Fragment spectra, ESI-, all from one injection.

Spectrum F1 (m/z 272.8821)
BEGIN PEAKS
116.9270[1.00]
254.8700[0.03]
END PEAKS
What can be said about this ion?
Likely inorganic or metal-containing ion. A better scan would help confirm this. Observed at 12.7 min. CE 40.

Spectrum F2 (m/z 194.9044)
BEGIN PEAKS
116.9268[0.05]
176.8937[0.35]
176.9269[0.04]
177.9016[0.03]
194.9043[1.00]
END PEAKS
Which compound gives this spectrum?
Likely inorganic or metal-containing ion. Observed at 12.7 min. CE 35.

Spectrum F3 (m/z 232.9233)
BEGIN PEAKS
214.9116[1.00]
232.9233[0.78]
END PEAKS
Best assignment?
Likely inorganic or metal-containing ion. Observed at 13.0 min. CE 35.

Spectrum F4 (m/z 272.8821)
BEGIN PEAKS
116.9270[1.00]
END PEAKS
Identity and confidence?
Likely inorganic or metal-containing ion. A better scan would help confirm this. Observed at 13.1 min. CE 40.

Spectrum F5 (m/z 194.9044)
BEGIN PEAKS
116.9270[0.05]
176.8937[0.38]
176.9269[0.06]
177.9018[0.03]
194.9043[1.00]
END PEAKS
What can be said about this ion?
Likely inorganic or metal-containing ion. Observed at 13.1 min. CE 35.

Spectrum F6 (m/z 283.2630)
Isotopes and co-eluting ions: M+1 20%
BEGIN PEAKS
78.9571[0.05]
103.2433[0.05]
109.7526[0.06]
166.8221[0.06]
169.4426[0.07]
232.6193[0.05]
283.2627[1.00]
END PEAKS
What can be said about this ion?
Ion formula C18H35O2-; adduct and structure open. A better scan would help confirm this. Observed at 13.1 min. CE 40.

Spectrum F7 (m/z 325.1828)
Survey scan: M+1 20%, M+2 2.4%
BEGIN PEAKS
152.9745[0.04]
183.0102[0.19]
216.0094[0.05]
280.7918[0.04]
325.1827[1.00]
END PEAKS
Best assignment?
Best ion formula, uncertain: C18H29O3S-. Observed at 13.2 min. CE 40.

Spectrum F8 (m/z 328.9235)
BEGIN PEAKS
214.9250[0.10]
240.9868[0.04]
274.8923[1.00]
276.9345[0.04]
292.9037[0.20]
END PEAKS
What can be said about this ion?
Likely inorganic or metal-containing ion. Observed at 13.2 min. CE 40.

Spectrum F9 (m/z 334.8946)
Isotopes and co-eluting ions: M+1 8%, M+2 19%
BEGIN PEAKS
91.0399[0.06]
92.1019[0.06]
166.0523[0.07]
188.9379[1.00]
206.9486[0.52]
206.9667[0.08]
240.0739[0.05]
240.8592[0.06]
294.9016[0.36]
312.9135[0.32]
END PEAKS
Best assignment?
Likely inorganic or metal-containing ion. Observed at 13.3 min. CE 40.

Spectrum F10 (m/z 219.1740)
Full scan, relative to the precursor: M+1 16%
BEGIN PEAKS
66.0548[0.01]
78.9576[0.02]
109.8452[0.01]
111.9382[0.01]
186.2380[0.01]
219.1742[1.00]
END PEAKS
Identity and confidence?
Best ion formula, uncertain: C15H23O-. Observed at 13.5 min. CE 35.

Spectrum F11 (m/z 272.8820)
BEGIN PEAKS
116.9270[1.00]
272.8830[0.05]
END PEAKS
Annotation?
Likely inorganic or metal-containing ion. Observed at 13.5 min. CE 35.

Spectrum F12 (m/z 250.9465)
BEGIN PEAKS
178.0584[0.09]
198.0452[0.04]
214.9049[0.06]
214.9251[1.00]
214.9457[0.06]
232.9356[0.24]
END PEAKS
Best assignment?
Likely inorganic or metal-containing ion. Observed at 13.6 min. CE 35.

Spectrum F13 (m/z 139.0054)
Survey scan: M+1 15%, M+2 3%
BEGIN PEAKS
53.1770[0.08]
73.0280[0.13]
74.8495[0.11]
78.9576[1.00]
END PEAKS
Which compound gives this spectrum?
Likely inorganic or metal-containing ion. A better scan would help confirm this. Observed at 13.6 min. CE 35.

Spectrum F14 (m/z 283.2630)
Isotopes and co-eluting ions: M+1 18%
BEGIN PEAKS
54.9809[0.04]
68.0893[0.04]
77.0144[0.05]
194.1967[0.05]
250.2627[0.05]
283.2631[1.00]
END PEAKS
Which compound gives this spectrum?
Ion formula C18H35O2-; adduct and structure open. Observed at 13.7 min. CE 40.

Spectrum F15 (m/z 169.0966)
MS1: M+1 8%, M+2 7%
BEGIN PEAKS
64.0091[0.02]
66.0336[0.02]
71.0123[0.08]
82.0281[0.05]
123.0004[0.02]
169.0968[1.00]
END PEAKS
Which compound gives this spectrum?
Ion formula C8H13N2O2-; adduct and structure open. A better scan would help confirm this. Observed at 13.7 min. CE 35.

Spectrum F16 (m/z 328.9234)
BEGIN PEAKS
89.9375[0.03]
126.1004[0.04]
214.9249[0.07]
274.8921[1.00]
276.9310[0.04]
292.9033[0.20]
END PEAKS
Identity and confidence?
Likely inorganic or metal-containing ion. Observed at 13.7 min. CE 40.

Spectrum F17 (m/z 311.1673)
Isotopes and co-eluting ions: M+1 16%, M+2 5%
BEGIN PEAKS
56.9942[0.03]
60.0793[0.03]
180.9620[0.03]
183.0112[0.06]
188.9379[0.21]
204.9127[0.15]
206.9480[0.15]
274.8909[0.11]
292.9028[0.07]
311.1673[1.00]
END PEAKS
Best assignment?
Ion C17H27O3S-, likely [M-H]- of C17H28O3S; structure open. Observed at 13.8 min. CE 35.

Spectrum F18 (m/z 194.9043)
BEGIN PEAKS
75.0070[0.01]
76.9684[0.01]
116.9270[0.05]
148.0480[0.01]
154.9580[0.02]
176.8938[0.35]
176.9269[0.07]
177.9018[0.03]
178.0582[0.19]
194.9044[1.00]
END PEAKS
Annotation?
Likely inorganic or metal-containing ion. Observed at 13.8 min. CE 35.

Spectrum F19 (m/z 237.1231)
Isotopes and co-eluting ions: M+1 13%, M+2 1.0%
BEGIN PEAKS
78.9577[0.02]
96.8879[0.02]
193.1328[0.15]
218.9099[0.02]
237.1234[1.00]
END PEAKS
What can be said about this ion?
Best ion formula, uncertain: C12H17N2O3-. A better scan would help confirm this. Observed at 13.9 min. CE 35.

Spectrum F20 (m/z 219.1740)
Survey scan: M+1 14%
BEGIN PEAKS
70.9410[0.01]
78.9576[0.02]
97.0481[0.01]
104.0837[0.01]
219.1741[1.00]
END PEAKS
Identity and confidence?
Best ion formula, uncertain: C15H23O-. Observed at 13.9 min. CE 35.

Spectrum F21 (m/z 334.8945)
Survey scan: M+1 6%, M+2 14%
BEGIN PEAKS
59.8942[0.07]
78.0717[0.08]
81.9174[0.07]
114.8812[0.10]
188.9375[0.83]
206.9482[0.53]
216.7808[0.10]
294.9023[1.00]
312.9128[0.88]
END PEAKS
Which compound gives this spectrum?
Likely inorganic or metal-containing ion. Observed at 13.9 min. CE 35.

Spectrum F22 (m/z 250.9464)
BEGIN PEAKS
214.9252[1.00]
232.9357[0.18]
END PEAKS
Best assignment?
Likely inorganic or metal-containing ion. Observed at 14.0 min. CE 35.

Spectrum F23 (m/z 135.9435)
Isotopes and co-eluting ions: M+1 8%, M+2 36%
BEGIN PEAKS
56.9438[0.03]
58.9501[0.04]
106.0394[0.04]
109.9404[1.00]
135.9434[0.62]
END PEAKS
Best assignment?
Likely inorganic or metal-containing ion. Observed at 14.0 min. CE 35.

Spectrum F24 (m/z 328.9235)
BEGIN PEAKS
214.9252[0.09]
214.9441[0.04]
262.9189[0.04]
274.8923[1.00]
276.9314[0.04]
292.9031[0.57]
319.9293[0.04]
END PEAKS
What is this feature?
Likely inorganic or metal-containing ion. Observed at 14.1 min. CE 35.

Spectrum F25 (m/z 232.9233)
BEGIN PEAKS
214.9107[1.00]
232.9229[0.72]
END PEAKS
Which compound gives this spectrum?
Likely inorganic or metal-containing ion. Observed at 14.2 min. CE 35.

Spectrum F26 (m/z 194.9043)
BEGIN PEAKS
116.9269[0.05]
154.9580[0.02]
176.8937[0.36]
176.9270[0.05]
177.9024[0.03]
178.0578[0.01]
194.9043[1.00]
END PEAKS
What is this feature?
Likely inorganic or metal-containing ion. Observed at 14.2 min. CE 35.

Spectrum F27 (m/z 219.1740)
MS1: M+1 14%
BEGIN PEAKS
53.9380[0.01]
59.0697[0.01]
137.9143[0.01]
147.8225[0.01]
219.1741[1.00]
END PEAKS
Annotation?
Best ion formula, uncertain: C15H23O-. Observed at 14.3 min. CE 35.

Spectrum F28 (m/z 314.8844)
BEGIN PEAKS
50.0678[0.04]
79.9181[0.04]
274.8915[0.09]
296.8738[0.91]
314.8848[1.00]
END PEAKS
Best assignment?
Likely inorganic or metal-containing ion. Observed at 14.3 min. CE 35.

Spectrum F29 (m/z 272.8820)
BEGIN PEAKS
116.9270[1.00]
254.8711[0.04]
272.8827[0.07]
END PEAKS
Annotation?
Likely inorganic or metal-containing ion. A better scan would help confirm this. Observed at 14.3 min. CE 35.

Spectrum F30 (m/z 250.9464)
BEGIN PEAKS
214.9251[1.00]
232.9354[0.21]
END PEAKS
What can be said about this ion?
Likely inorganic or metal-containing ion. A better scan would help confirm this. Observed at 14.4 min. CE 35.

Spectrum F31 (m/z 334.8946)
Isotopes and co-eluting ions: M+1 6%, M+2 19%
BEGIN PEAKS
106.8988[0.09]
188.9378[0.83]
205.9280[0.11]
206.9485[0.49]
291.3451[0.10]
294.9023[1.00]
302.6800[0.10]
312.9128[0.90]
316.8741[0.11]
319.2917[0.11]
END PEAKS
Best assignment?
Likely inorganic or metal-containing ion. Observed at 14.4 min. CE 35.

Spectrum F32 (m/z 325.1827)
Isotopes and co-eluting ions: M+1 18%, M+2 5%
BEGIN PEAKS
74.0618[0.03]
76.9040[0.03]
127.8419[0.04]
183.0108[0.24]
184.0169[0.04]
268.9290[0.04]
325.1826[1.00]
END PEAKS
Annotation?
[M-H]- of C18H30O3S; a weak lead is Dodecylbenzenesulfonic acid, CCCCCCCCCCCCc1ccc(S(=O)(=O)O)cc1 or something close to it. Observed at 14.4 min. CE 40.

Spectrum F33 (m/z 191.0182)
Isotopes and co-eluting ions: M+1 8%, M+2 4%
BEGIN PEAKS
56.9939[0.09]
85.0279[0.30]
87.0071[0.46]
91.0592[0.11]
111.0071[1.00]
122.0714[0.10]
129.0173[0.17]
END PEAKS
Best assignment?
Ion formula C6H7O7-; adduct and structure open. A better scan would help confirm this. Much of the strong signal is not assigned to this ion. Observed at 14.4 min. CE 35.

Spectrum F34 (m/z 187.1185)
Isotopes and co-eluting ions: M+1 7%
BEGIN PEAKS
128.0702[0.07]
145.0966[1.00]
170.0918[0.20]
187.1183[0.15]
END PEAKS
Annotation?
Ion C7H15N4O2-, likely [M-H]- of C7H16N4O2; structure open. Much of the strong signal is not assigned to this ion. Observed at 14.5 min. CE 35.

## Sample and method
Source: Mus musculus
Instrument: Thermo Q Exactive Orbitrap
Preparation in this study: Tissue homogenized in cold 80% methanol, dried, reconstituted in 50% acetonitrile; HILIC (ZIC-pHILIC) on Vanquish UHPLC with Q Exactive, polarity switching, 13C-glucose tracing.
Material: placenta
Method: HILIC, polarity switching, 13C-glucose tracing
Genotype: Akita (diabetic dam)
Sample: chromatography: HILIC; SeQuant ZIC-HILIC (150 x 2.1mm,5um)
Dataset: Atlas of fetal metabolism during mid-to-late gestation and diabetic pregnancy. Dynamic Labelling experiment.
